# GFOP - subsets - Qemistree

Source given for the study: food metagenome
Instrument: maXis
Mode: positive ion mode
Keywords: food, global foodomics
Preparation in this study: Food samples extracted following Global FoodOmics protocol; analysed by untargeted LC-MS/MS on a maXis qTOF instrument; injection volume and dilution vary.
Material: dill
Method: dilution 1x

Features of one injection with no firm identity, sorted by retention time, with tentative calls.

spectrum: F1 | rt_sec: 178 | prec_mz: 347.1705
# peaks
107.085: 2
121.065: 70 = C8H9O+
121.102: 4 = C9H13+
122.067: 6
131.085: 4 = C10H11+
149.096: 100 = C10H13O+ (loss of C6H14O7)
150.099: 10
167.106: 32 = C10H15O2+ (loss of C6H12O6)
168.109: 4
185.117: 13 = C10H17O3+ (loss of C6H10O5)
Call: Tentative composition C16H27O8+. This ion alone may not settle the call.

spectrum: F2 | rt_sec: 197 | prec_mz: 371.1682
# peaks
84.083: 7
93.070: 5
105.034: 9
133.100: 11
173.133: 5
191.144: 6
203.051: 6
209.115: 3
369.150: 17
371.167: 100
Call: Neutral losses: C6H10O5 to 209.115. Fragments with one fitting formula: 173.133 C13H17+, 93.070 C7H9+.

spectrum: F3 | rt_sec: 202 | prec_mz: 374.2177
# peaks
84.081: 19
109.065: 17 = C7H9O+
133.101: 100 = C10H13+
134.104: 51
144.101: 16
173.132: 43 = C13H17+
174.136: 26
191.143: 23 = C13H19O+ (loss of C5H13NO6)
192.144: 24
306.154: 17 = C13H24NO7+ (loss of C5H8)
Call: Tentative composition C18H32NO7+.
